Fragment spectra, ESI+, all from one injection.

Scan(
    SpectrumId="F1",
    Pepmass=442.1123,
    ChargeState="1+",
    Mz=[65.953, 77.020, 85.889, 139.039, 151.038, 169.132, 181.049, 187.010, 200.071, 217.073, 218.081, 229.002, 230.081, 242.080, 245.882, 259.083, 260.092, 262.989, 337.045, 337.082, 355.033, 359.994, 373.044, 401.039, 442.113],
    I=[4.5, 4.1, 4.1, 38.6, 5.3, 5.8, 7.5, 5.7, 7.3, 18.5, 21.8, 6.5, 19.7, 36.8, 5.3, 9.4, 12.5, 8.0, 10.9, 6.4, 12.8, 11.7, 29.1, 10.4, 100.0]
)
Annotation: Reads as calcium adduct ion (CaC18H26O10+). Estimated probability 0.65. It comes off at 171 s.

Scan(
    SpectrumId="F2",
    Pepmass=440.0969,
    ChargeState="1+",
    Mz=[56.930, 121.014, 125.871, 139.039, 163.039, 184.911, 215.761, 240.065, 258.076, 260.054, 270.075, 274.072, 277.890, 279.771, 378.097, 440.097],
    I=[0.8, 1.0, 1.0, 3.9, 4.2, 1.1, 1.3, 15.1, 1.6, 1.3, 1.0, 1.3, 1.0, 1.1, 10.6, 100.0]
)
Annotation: Ion formula probably C22H18NO9+. Estimated probability 0.82. It comes off at 185 s.
Peak formulas, by exact mass: 121.014 C3H5O5+ | 139.039 C7H7O3+ | 163.039 C9H7O3+ | 240.065 C14H10NO3+ | 258.076 C14H12NO4+ (C8H6O5 lost) | 260.054 C13H10NO5+ (C9H8O4 lost) | 270.075 C15H12NO4+ (C7H6O5 lost) | 274.072 C14H12NO5+ (C8H6O4 lost) | 378.097 C21H16NO6+ (CH2O3 lost) | 440.097 C22H18NO9+ precursor

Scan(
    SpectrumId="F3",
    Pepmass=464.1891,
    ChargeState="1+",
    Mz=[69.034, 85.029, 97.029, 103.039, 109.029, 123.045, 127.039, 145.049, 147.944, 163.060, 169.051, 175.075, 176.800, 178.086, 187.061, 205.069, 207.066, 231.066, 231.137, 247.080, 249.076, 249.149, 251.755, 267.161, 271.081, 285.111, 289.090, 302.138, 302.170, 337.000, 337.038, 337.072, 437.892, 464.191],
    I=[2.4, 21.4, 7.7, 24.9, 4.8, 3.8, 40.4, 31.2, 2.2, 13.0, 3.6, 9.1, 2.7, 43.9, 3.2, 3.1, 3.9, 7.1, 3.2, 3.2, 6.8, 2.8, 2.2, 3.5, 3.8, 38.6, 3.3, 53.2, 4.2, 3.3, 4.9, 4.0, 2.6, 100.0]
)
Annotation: Ion formula probably C23H30NO9+. This scan alone may not settle the call. Estimated probability 0.57. It comes off at 185 s.
Peak formulas, by exact mass: 69.034 C4H5O+ | 85.029 C4H5O2+ | 97.029 C5H5O2+ | 103.039 C4H7O3+ | 109.029 C6H5O2+ | 123.045 C7H7O2+ | 127.039 C6H7O3+ | 145.049 C6H9O4+ | 163.060 C6H11O5+ | 175.075 C11H11O2+ | 178.086 C10H12NO2+ | 187.061 C8H11O5+ | 207.066 C11H11O4+ | 231.066 C13H11O4+ | 231.137 C15H19O2+ | 247.080 C10H15O7+ | 249.076 C13H13O5+ | 249.149 C15H21O3+ | 271.081 C12H15O7+ (C11H15NO2 lost) | 285.111 C17H17O4+ (C6H13NO5 lost) | 302.138 C17H20NO4+ (C6H10O5 lost) | 464.191 C23H30NO9+ precursor

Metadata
Organism: Laurus nobilis
MS platform: Orbitrap Fusion
Setting: botanical garden, adult live plants
Material: stem
Data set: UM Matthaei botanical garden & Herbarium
Tags: Plant peptides
